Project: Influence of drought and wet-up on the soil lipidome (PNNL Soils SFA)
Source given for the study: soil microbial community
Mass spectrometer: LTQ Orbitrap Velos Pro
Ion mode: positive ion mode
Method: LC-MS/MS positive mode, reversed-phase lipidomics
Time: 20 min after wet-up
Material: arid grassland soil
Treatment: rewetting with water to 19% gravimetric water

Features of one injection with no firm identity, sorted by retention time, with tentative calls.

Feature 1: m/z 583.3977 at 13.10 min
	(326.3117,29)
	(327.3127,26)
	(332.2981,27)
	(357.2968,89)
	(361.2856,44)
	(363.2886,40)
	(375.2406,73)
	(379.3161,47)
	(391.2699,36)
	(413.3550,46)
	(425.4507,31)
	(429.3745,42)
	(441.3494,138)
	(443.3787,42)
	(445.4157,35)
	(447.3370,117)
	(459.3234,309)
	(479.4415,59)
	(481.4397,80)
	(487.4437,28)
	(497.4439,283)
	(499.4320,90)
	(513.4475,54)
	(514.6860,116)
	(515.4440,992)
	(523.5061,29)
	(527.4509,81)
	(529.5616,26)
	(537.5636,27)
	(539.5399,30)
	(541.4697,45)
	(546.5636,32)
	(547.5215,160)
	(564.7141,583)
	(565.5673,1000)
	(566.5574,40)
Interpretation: Composition C36H55O6+; not identified further. This scan alone may not settle the call. Much of the strong signal is not assigned to this ion.

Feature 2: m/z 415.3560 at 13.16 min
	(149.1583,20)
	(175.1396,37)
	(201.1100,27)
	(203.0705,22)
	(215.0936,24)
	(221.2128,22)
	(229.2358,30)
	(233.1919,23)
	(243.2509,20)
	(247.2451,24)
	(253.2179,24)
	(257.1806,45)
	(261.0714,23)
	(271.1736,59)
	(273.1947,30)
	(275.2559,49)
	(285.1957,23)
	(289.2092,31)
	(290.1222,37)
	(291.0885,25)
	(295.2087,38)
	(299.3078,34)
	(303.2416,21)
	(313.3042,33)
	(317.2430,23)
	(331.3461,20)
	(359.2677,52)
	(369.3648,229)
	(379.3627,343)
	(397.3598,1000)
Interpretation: Ion formula probably C28H47O2+. This scan alone may not settle the call. Much of the strong signal is not assigned to this ion.

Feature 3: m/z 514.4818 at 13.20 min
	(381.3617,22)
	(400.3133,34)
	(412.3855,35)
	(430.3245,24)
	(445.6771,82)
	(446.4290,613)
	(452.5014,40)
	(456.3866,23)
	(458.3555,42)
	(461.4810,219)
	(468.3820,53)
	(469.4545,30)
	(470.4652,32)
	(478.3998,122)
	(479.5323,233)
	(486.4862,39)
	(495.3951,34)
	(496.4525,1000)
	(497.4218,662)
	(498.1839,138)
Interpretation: Ion formula probably C31H64NO4+. This scan alone may not settle the call.

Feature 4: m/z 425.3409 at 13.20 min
	(95.0852,27) "C7H11+"
	(97.1008,29) "C7H13+"
	(107.0854,7)
	(109.1009,29) "C8H13+"
	(111.1167,21) "C8H15+"
	(121.0647,11) "C8H9O+"
	(121.1010,14) "C9H13+"
	(123.1166,22) "C9H15+"
	(133.1009,10) "C10H13+"
	(135.0438,19) "C8H7O2+"
	(135.1167,25) "C10H15+"
	(137.1326,14) "C10H17+"
	(147.0802,8)
	(147.1166,11) "C11H15+"
	(149.1322,14) "C11H17+"
	(151.1481,6)
	(161.1321,9) "C12H17+"
	(163.1481,13) "C12H19+"
	(170.1539,8)
	(171.0803,34) "C12H11O+"
	(173.0956,7)
	(175.1482,9) "C13H19+"
	(177.1634,10) "C13H21+"
	(189.0910,8) "C12H13O2+"
	(189.1635,7)
	(191.1798,10) "C14H23+"
	(203.1792,9) "C15H23+"
	(221.0807,199)
	(273.2573,6)
	(275.2732,16) "C20H35+ (C9H10O2 lost)"
	(282.2787,8)
	(313.2170,7)
	(341.2117,12)
	(369.2048,20)
	(407.3313,25) "C29H43O+ (H2O lost)"
	(425.3409,1000) "C29H45O2+ precursor"
Interpretation: Ion C29H45O2+, likely [M+H]+ of C29H44O2; structure open.

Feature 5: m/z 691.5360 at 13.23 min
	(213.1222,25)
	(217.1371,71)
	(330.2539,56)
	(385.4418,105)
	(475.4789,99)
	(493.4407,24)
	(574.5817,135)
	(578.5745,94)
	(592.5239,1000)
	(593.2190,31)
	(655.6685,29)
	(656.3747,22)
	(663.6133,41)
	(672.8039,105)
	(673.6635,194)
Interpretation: Likely inorganic or metal-containing ion.

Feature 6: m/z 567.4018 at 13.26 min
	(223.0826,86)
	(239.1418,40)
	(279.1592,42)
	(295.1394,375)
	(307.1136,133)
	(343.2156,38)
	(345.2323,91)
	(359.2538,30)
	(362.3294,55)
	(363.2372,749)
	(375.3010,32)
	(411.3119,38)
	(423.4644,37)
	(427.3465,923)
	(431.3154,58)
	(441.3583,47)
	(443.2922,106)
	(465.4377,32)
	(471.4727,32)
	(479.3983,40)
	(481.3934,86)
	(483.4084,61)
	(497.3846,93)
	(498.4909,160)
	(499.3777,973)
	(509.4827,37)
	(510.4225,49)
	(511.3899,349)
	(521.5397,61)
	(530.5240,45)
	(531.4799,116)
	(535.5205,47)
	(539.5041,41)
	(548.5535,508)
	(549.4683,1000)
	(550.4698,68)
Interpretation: Composition C36H55O5+; not identified further. This scan alone may not settle the call. Much of the strong signal is not assigned to this ion.

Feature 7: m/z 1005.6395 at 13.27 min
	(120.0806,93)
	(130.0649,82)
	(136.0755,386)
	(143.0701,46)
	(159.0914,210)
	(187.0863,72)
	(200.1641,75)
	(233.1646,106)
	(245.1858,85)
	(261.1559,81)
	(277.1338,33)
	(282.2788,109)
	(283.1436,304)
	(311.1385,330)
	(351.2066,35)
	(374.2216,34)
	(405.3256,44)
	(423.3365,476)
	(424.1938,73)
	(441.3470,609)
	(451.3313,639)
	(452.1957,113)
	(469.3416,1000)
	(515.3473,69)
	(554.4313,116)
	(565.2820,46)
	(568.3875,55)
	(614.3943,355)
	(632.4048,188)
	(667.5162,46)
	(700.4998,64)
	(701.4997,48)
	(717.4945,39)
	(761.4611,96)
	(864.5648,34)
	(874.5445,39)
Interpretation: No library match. No confident formula. By mass alone: 159.0914 C10H11N2+, 136.0755 C8H10NO+, 130.0649 C9H8N+, 120.0806 C8H10N+. Possible markers: 159.0914 (tryptophan immonium), 136.0755 (tyrosine immonium).

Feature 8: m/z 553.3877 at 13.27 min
	(93.0694,163) "C7H9+"
	(95.0850,737) "C7H11+"
	(97.1008,316) "C7H13+"
	(107.0851,212) "C8H11+"
	(109.1008,790) "C8H13+"
	(111.0800,105) "C7H11O+"
	(111.1164,245) "C8H15+"
	(113.0593,109) "C6H9O2+"
	(119.0853,123) "C9H11+"
	(121.1008,281) "C9H13+"
	(123.1165,427) "C9H15+"
	(133.1009,137) "C10H13+"
	(135.1165,1000) "C10H15+"
	(137.1322,240) "C10H17+"
	(147.1164,134) "C11H15+"
	(149.1322,279) "C11H17+"
	(151.1473,120) "C11H19+"
	(159.1162,123) "C12H15+"
	(161.1323,109) "C12H17+"
	(163.1477,177) "C12H19+"
	(177.1632,117) "C13H21+"
	(189.1637,101) "C14H21+"
	(191.1427,141) "C13H19O+"
	(219.2108,100) "C16H27+"
	(223.1326,137) "C13H19O3+"
	(225.0746,121) "C11H13O5+"
	(245.1893,109) "C17H25O+"
	(247.2052,791) "C17H27O+"
	(253.2156,138) "C16H29O2+"
	(267.2665,103) "C18H35O+"
	(277.1427,158) "C16H21O4+"
	(281.2468,114) "C18H33O2+"
	(287.0911,123) "C16H15O5+"
	(443.4234,212)
	(461.4339,506)
	(535.4807,174)
Interpretation: Ion C35H53O5+, likely [M+H]+ of C35H52O5; structure open.

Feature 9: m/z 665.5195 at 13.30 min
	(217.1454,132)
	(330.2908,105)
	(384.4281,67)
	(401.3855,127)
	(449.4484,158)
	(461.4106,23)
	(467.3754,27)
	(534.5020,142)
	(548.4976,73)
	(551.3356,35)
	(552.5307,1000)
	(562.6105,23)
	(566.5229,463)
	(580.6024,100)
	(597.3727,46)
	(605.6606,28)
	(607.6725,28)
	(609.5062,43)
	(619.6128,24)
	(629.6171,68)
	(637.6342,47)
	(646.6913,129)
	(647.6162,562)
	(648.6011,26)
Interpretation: Likely inorganic or metal-containing ion.

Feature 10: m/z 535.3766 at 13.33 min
	(95.0851,76) "C7H11+"
	(97.1008,30)
	(100.1118,32)
	(107.0851,25)
	(109.1009,75) "C8H13+"
	(121.1009,47) "C9H13+"
	(123.1166,55) "C9H15+"
	(135.1167,65) "C10H15+"
	(137.1324,28)
	(147.1165,21)
	(149.1324,35)
	(163.1484,30)
	(203.1791,26)
	(219.1013,24)
	(221.0806,86) "C12H13O4+"
	(273.1479,23)
	(275.1275,40) "C16H19O4+"
	(277.1432,245) "C16H21O4+"
	(285.1478,68) "C18H21O3+"
	(325.1783,25)
	(331.1901,42) "C20H27O4+"
	(341.2107,165) "C22H29O3+ (C13H22O lost)"
	(343.1900,1000) "C21H27O4+ (C14H24 lost)"
	(345.2055,40)
	(393.2423,45) "C26H33O3+ (C9H18O lost)"
	(397.2375,43) "C25H33O4+ (C10H18 lost)"
	(399.2518,86) "C25H35O4+ (C10H16 lost)"
	(409.2735,21)
	(411.2524,166) "C26H35O4+ (C9H16 lost)"
	(443.4246,25)
	(449.3034,28)
	(461.4349,54)
	(465.3358,28)
	(467.3150,127) "C30H43O4+ (C5H8 lost)"
	(517.3566,23)
	(517.4119,26)
Interpretation: Ion formula probably C35H51O4+. Class: Prenol lipids.

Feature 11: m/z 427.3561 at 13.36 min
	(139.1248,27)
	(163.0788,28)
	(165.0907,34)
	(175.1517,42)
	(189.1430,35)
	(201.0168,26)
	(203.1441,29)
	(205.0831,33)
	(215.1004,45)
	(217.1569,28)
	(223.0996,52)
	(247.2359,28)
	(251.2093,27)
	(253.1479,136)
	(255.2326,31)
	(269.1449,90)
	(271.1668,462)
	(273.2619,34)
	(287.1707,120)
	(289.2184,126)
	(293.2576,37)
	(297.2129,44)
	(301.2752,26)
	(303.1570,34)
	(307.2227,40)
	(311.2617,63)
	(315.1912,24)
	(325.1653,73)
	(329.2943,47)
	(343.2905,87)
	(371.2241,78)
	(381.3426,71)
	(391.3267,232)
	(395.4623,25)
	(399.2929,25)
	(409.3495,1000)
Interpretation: Ion formula probably C29H47O2+.

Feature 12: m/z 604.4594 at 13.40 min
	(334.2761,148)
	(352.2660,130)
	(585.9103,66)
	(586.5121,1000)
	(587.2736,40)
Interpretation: Composition C33H66NO6S+; not identified further. This scan alone may not settle the call. Much of the strong signal is not assigned to this ion.

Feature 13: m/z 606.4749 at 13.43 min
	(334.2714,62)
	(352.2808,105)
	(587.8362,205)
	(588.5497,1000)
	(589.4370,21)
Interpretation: Composition C33H68NO6S+; not identified further. This scan alone may not settle the call. Much of the strong signal is not assigned to this ion.

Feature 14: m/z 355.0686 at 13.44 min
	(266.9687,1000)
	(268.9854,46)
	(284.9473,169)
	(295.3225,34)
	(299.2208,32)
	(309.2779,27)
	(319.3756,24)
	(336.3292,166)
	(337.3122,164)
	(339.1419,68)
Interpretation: Likely siloxane background ion. This scan alone may not settle the call.

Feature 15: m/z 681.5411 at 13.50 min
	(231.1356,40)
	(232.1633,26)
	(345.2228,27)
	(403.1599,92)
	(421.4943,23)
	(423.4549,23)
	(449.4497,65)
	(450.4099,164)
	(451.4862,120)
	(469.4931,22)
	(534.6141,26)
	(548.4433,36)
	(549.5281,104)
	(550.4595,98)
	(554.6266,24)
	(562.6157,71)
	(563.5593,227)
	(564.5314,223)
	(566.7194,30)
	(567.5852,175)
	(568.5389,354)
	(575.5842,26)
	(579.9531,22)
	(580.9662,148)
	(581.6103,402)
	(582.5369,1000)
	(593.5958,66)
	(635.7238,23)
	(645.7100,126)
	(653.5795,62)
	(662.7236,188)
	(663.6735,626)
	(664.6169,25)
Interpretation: Likely inorganic or metal-containing ion.

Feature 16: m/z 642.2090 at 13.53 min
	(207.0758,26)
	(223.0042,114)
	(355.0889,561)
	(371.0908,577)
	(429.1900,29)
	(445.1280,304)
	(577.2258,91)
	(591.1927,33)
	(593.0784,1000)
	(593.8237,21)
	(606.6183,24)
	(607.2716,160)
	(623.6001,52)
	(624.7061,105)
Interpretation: Likely siloxane background ion. This scan alone may not settle the call.
